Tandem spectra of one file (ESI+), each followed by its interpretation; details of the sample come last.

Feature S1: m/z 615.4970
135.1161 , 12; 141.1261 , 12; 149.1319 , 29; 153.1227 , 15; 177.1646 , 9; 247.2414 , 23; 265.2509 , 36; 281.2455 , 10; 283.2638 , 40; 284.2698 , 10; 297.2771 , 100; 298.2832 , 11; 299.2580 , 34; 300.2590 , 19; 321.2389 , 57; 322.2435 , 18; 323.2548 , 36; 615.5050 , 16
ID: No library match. No confident formula. Fragments with one fitting formula: 149.1319 C11H17+, 135.1161 C10H15+. Eluted at 12.5 min.

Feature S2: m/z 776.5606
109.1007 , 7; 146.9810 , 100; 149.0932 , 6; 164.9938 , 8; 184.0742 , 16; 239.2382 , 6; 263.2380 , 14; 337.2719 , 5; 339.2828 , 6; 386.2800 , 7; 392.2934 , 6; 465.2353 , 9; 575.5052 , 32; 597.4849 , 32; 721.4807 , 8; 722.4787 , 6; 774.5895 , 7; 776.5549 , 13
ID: Ion formula probably C45H79NO7P+. Eluted at 11.6 min.

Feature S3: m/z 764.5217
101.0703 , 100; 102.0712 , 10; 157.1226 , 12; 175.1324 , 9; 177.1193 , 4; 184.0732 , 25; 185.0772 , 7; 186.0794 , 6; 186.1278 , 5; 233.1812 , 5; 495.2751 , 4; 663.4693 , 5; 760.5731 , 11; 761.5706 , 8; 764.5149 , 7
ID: Ion formula C43H75NO8P+; adduct and structure open. Much of the strong signal is not assigned to this ion. Eluted at 12.4 min.

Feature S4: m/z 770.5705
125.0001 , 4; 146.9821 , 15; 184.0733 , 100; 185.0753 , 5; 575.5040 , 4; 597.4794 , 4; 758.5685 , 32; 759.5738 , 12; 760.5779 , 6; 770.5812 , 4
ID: Ion formula probably C43H81NO8P+. The call may need more than this one scan. Eluted at 11.2 min.
Assigned peaks: 125.0001 C2H6O4P+; 575.5040 C37H67O4+

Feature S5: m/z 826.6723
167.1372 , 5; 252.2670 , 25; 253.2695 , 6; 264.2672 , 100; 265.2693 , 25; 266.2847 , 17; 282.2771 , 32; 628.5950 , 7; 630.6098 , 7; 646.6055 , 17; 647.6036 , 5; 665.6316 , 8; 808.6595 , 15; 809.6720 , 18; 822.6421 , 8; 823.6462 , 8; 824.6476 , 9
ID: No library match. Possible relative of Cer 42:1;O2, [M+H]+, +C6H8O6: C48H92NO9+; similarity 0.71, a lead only. No confident formula. Losses from the precursor: H2O to 808.6595, C6H12O6 to 646.6055. Eluted at 13.4 min.

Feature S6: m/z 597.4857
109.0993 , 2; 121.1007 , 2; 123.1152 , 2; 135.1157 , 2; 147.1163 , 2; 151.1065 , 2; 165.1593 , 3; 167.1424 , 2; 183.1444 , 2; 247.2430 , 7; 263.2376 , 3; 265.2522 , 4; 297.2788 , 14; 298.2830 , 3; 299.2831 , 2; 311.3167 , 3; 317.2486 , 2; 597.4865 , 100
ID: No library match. No confident formula. Fragments with one fitting formula: 147.1163 C11H15+, 121.1007 C9H13+. Eluted at 11.5 min.

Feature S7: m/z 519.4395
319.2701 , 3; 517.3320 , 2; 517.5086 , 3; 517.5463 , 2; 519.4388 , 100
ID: Ion formula C31H60NaO4+; adduct and structure open. This ion alone may not settle the call. Eluted at 13.0 min.

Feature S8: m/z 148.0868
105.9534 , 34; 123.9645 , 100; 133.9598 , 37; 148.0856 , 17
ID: Reads as inorganic or metal-containing ion. Eluted at 12.5 min.

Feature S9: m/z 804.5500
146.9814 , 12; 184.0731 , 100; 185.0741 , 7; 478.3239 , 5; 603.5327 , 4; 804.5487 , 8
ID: Probably PC 38:7, C46H78NO8P, as [M+H]+. A better scan would help confirm this. Eluted at 11.3 min.
Assigned peaks: 603.5327 C39H71O4+; 804.5487 precursor

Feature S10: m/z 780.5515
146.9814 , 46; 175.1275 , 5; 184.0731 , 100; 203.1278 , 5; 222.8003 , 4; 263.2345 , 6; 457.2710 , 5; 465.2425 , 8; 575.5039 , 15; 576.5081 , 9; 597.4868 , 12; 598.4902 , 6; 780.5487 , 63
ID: Ion formula probably C42H80NNaO8P+. Class: Glycerophospholipids. Eluted at 12.0 min.
Assigned peaks: 146.9814 C2H5NaO4P+; 203.1278 C10H19O4+; 263.2345 C16H32NaO+; 598.4902 C33H70NNaO4P+; 780.5487 precursor

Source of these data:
Acquired on: maXis
Study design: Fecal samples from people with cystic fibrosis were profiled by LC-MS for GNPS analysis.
Run type: blank
Study: CF Fecal study
Tags: cystic fibrosis, fecal
